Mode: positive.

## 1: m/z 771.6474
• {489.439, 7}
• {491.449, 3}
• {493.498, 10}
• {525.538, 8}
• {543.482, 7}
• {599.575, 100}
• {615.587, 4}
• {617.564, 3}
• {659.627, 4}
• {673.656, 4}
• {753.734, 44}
C49H87O6+; most likely C49H86O6 as [M+H]+. No structure assigned. A better scan would help confirm this. It comes off at 1541 s.

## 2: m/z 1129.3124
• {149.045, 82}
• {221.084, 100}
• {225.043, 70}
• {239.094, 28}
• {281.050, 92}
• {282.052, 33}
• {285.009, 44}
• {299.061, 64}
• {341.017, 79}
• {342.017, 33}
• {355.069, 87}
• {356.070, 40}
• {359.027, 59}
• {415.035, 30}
Small ions: 149.045 C5H9O5+. No formula scored well. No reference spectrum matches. It comes off at 1533 s.

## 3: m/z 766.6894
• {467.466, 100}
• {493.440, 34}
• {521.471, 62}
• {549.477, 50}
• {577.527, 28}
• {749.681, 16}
Tentative composition C47H92NO6+. It comes off at 1596 s.

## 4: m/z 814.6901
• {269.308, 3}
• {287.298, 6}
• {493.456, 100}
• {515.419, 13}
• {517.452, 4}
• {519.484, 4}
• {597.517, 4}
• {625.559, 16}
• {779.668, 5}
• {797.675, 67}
Tentative composition C51H92NO6+. A better scan would help confirm this. Much of the strong signal is not assigned to this ion. It comes off at 1556 s.

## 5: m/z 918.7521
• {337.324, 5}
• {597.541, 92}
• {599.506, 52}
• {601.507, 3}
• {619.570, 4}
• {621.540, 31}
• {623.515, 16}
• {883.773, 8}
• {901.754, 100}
Composition C59H100NO6+; not identified further. A better scan would help confirm this. It comes off at 1577 s.

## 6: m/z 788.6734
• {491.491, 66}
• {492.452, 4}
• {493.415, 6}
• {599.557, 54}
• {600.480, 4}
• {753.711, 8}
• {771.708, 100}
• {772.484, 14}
Tentative composition C49H90NO6+. It comes off at 1532 s.

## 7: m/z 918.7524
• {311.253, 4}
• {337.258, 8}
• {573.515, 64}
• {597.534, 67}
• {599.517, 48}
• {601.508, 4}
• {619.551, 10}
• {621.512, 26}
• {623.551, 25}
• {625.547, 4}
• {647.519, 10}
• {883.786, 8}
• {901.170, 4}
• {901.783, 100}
Peaks explained: 599.517 C43H67O+, 337.258 C17H37O6+. Tentative composition C59H100NO6+. It comes off at 1586 s.

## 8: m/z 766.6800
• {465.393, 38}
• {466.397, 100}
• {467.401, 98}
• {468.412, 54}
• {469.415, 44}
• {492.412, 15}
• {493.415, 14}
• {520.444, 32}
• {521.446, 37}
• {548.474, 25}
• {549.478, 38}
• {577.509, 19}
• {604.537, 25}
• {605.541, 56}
Tentative composition C47H90NO6+. The selected precursor is its M+2 isotope peak. It comes off at 1564 s.

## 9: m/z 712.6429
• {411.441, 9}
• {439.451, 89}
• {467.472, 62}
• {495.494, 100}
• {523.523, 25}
Tentative composition C43H86NO6+. A better scan would help confirm this. It comes off at 1558 s.

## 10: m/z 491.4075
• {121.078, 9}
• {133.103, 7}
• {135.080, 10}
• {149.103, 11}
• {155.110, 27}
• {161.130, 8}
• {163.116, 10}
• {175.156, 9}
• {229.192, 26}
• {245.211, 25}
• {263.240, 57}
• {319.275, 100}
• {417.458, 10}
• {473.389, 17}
Composition C31H55O4+; not identified further. A better scan would help confirm this. It comes off at 1528 s.

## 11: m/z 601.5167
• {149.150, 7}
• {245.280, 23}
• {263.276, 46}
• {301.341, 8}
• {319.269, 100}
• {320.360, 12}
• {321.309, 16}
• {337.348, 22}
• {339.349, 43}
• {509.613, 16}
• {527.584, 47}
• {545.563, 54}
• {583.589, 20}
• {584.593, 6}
Tentative composition C39H69O4+. A better scan would help confirm this. It comes off at 1533 s.

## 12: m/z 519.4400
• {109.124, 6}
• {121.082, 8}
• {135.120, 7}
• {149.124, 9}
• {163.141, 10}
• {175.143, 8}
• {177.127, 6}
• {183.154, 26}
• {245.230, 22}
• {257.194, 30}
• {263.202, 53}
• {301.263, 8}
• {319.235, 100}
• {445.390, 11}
Composition C33H59O4+; not identified further. A better scan would help confirm this. It comes off at 1523 s.

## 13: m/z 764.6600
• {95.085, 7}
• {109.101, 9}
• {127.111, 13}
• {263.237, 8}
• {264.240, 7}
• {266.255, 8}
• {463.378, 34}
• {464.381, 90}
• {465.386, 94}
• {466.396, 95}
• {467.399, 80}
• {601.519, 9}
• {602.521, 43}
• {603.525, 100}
Small ions: 127.111 C8H15O+, 109.101 C8H13+, 95.085 C7H11+. No formula scored well. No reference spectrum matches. It comes off at 1529 s.

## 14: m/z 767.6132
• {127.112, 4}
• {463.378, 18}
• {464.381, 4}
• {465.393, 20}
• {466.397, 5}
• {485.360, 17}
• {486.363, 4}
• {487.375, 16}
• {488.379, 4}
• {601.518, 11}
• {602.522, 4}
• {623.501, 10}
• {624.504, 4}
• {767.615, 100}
Fragments: 487.375 C29H52NaO4+, 465.393 C29H53O4+, 463.378 C29H51O4+. Tentative composition C47H84NaO6+. It comes off at 1530 s.

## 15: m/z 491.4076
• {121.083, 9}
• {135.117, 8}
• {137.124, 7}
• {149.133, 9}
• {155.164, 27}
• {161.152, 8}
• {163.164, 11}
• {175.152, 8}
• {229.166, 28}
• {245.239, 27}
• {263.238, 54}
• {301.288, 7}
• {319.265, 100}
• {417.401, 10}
Composition C31H55O4+; not identified further. A better scan would help confirm this. It comes off at 1569 s.

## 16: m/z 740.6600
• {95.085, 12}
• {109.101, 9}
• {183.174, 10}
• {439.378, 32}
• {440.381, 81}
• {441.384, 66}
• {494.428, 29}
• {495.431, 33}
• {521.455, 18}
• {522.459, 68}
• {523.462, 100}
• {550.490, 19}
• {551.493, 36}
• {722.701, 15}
Small ions: 109.101 C8H13+, 95.085 C7H11+. No formula scored well. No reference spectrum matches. It comes off at 1560 s.

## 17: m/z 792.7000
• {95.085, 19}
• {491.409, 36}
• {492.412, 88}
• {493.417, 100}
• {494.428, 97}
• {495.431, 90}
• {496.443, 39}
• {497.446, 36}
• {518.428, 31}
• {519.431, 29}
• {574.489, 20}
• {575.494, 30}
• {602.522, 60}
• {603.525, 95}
Small ions: 95.085 C7H11+. No formula scored well. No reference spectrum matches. It comes off at 1575 s.

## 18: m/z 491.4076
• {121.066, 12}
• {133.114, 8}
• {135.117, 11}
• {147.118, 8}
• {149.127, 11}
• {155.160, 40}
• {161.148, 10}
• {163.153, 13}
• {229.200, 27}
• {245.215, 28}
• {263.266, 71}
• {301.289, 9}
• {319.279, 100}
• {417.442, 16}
Fragment formulas: 301.289 C22H37+, 135.117 C10H15+. Tentative composition C31H55O4+. It comes off at 1537 s.

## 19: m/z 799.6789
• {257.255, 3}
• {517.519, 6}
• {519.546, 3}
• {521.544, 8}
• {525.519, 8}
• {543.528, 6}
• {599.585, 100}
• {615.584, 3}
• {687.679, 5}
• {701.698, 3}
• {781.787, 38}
Tentative composition C51H91O6+. This ion alone may not settle the call. Much of the strong signal is not assigned to this ion. It comes off at 1578 s.

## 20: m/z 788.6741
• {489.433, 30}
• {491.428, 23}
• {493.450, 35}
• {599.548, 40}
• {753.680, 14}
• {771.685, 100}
Tentative composition C49H90NO6+. It comes off at 1542 s.

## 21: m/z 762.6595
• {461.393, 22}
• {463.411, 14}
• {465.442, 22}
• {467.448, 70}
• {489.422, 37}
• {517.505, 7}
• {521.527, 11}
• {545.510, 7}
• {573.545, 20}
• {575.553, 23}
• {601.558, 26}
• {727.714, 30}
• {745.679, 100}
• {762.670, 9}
Tentative composition C47H88NO6+. A better scan would help confirm this. It comes off at 1545 s.

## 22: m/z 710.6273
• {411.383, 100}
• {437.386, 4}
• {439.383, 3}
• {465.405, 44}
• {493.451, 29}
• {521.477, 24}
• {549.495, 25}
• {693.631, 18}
Tentative composition C43H84NO6+. It comes off at 1525 s.

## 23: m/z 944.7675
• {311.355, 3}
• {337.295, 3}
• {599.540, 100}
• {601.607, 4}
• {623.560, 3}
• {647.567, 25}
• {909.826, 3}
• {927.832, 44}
Tentative composition C61H102NO6+. It comes off at 1590 s.

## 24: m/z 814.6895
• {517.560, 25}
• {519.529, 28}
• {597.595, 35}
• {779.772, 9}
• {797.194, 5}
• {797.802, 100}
Composition C51H92NO6+; not identified further. A better scan would help confirm this. Much of the strong signal is not assigned to this ion. It comes off at 1542 s.

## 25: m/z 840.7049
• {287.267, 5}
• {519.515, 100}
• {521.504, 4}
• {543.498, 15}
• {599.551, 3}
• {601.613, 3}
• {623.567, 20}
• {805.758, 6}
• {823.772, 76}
Tentative composition C53H94NO6+. A better scan would help confirm this. It comes off at 1563 s.

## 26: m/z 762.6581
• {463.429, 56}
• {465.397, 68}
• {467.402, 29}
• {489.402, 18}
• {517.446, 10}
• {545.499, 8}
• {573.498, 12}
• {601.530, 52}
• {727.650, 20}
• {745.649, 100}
Tentative composition C47H88NO6+. Much of the strong signal is not assigned to this ion. It comes off at 1536 s.

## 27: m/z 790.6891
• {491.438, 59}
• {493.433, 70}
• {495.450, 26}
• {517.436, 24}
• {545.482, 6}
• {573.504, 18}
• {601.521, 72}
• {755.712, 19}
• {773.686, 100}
Tentative composition C49H92NO6+. A better scan would help confirm this. It comes off at 1575 s.

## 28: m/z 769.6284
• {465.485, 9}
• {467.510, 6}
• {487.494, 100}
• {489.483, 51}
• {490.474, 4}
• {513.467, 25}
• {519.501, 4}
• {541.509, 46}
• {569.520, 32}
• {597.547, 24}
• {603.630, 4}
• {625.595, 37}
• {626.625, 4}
Composition C47H86NaO6+; not identified further. A better scan would help confirm this. It comes off at 1565 s.

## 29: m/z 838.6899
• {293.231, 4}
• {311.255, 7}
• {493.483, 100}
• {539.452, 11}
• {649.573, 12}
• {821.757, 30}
Tentative composition C53H92NO6+. It comes off at 1546 s.

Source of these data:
Organism or sample type: Homo sapiens
Acquired on: LTQ Velos ETD
Sample: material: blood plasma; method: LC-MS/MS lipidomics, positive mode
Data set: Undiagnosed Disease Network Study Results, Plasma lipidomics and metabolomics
